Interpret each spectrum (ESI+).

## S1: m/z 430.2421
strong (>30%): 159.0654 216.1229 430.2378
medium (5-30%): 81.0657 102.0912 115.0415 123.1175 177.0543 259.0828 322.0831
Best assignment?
Likely COC(=O)CCC(=O)OCCN1C(C)(C)CC(OC(=O)CCC(=O)OC)CC1(C)C (C21H35NO8, [M+H]+). Retention time: 2.3 min.
Peak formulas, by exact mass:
- 259.0828 C11H15O7+ (loss of C10H21NO)
- 216.1229 C10H18NO4+
- 177.0543 C10H9O3+
- 159.0654 C7H11O4+
- 123.1175 C9H15+
- 102.0912 C5H12NO+
Candidates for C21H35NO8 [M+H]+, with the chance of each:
- 0.74 COC(=O)CCC(=O)OCCN1C(C)(C)CC(OC(=O)CCC(=O)OC)CC1(C)C
- 0.26 none of these

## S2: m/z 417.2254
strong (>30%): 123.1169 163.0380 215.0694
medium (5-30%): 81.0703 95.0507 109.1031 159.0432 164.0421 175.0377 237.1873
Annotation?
Tentative composition C24H33O6+. A better scan would help confirm this. Retention time: 3.2 min.
Peak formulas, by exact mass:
- 237.1873 C15H25O2+ (loss of C9H8O4)
- 215.0694 C13H11O3+
- 175.0377 C10H7O3+
- 163.0380 C9H7O3+
- 159.0432 C10H7O2+
- 123.1169 C9H15+
- 109.1031 C8H13+
- 95.0507 C6H7O+
- 81.0703 C6H9+
Candidates, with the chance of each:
- 0.25 Penicyrone B, COc1c(C)c(C(C)(O)C=C(C)C(O)C(C)=CC2(C)OC(C)C3(C)OC23)oc(=O)c1C as [M+H-H2O]+
- 0.17 Verrucosidin, COc1c(C)c(C2(C)OC2C(C)=CC(C)=CC2(C)OC(C)C3(C)OC23)oc(=O)c1C as [M+H]+
- 0.12 Verrucosidinol, COc1c(C)c(C(C)(O)C(O)C(C)=CC(C)=CC2(C)OC(C)C3(C)OC23)oc(=O)c1C as [M+H-H2O]+
- 0.04 Methyl norpenicyrone, COc1cc(=O)oc(C(C)(O)C=C(C)C(OC)C(C)=CC2(C)OC(C)C3(C)OC23)c1C as [M+H-H2O]+
- 0.42 none of these

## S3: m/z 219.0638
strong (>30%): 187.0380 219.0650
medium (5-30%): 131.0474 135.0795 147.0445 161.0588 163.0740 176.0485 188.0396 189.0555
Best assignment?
C12H11O4+; most likely C12H10O4 as [M+H]+. No structure assigned. Retention time: 2.0 min.
Peak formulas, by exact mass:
- 219.0650 C12H11O4+ precursor
- 189.0555 C11H9O3+ (loss of CH2O)
- 187.0380 C11H7O3+ (loss of CH4O)
- 163.0740 C10H11O2+ (loss of C2O2)
- 161.0588 C10H9O2+ (loss of C2H2O2)
- 147.0445 C9H7O2+ (loss of C3H4O2)
- 135.0795 C9H11O+ (loss of C3O3)
- 131.0474 C9H7O+ (loss of C3H4O3)

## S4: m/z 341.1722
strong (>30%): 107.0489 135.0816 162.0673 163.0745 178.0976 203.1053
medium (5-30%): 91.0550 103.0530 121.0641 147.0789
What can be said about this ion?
Ion formula C21H25O4+; adduct and structure open. Retention time: 3.5 min.
Peak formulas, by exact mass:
- 203.1053 C13H15O2+ (loss of C8H10O2)
- 163.0745 C10H11O2+ (loss of C11H14O2)
- 147.0789 C10H11O+ (loss of C11H14O3)
- 135.0816 C9H11O+
- 121.0641 C8H9O+
- 107.0489 C7H7O+
- 103.0530 C8H7+
- 91.0550 C7H7+
Candidates, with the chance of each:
- 0.30 Virolin, CC=Cc1ccc(OC(C)C(O)c2ccc(OC)c(OC)c2)c(OC)c1 as [M+H-H2O]+
- 0.05 C=CCc1cc(OC)c2c(c1)C(C)C(c1ccc(OC)c(OC)c1)O2 as [M+H]+
- 0.04 C=CCc1cc(OC)cc2c1OC(c1ccc(OC)c(OC)c1)C2C as [M+H]+
- 0.61 none of these

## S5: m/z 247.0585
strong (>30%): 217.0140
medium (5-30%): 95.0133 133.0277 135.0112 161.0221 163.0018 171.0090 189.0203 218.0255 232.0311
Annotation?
Likely Isopimpinellin, COc1c2ccoc2c(OC)c2oc(=O)ccc12 (C13H10O5, [M+H]+). Likely class: Coumarins and derivatives. Retention time: 3.0 min.
Peak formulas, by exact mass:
- 161.0221 C9H5O3+ (loss of C4H6O2)
- 133.0277 C8H5O2+ (loss of C5H6O3)
- 95.0133 C5H3O2+ (loss of C8H8O3)
Candidates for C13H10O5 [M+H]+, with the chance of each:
- 0.76 Isopimpinellin, COc1c2ccoc2c(OC)c2oc(=O)ccc12
- 0.03 4,9-dimethoxyfuro[2,3-g]chromen-6-one, COc1c2ccc(=O)oc2c(OC)c2ccoc12
- 0.21 none of these

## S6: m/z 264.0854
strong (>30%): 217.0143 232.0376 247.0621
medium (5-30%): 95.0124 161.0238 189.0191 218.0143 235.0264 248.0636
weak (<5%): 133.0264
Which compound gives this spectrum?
Tentatively Isopimpinellin, COc1c2ccoc2c(OC)c2oc(=O)ccc12 (C13H10O5, [M+NH4]+). Retention time: 3.0 min.
Peak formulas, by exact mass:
- 247.0621 C13H11O5+ (loss of NH3)
- 161.0238 C9H5O3+ (loss of C4H9NO2)
- 95.0124 C5H3O2+ (loss of C8H11NO3)
Candidates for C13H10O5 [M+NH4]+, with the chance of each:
- 0.55 Isopimpinellin, COc1c2ccoc2c(OC)c2oc(=O)ccc12
- 0.09 4,9-dimethoxyfuro[2,3-g]chromen-6-one, COc1c2ccc(=O)oc2c(OC)c2ccoc12
- 0.08 5,6-dimethoxyfuro[2,3-h]chromen-2-one, COc1c(OC)c2occc2c2oc(=O)ccc12
- 0.07 4,9-dimethoxyfuro[3,2-g]chromen-5-one, COc1c2occc2c(OC)c2c(=O)ccoc12
- 0.06 3,9-dimethoxyfuro[3,2-g]chromen-7-one, COc1coc2c(OC)c3oc(=O)ccc3cc12
- 0.15 none of these

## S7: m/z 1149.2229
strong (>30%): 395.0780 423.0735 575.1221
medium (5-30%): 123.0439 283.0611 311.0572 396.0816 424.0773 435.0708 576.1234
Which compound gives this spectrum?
Tentative composition C60H45O24+. Another ion of the same compound would help confirm this. Retention time: 2.1 min.
Peak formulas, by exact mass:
- 435.0708 C23H15O9+
- 311.0572 C17H11O6+
- 283.0611 C16H11O5+
- 123.0439 C7H7O2+

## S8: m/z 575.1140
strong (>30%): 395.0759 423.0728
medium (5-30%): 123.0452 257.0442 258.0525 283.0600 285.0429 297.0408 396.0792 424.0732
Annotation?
Tentatively O=C1Oc2cc(O)c3c(c2C12c1c(O)cc(O)cc1OC2c1ccc(O)c(O)c1)OC(c1ccc(O)c(O)c1)C(O)C3 (C30H22O12, [M+H]+). Retention time: 1.9 min.
Peak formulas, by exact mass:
- 423.0728 C22H15O9+ (loss of C8H8O3)
- 395.0759 C21H15O8+ (loss of C9H8O4)
- 297.0408 C16H9O6+
- 283.0600 C16H11O5+
- 257.0442 C14H9O5+
- 123.0452 C7H7O2+
Candidates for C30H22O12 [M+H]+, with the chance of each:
- 0.55 O=C1Oc2cc(O)c3c(c2C12c1c(O)cc(O)cc1OC2c1ccc(O)c(O)c1)OC(c1ccc(O)c(O)c1)C(O)C3
- 0.07 O=C1Oc2c3c(cc(O)c2C12c1c(O)cc(O)cc1OC2c1ccc(O)c(O)c1)OC(c1ccc(O)c(O)c1)C(O)C3
- 0.03 O=C1C2c3c(O)cc(O)cc3OC1(c1ccc(O)c(O)c1)Oc1cc(O)c3c(c12)OC(c1ccc(O)c(O)c1)C(O)C3 (in silico)
- 0.35 none of these

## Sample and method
Acquired on: Maxis II HD Bruker q-TOF
Run details: run type: standard
Data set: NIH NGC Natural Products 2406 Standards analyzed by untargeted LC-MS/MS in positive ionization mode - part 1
Tags: Natural Products, NIH, Standards, Spectral libraries, Pure compounds
Accession: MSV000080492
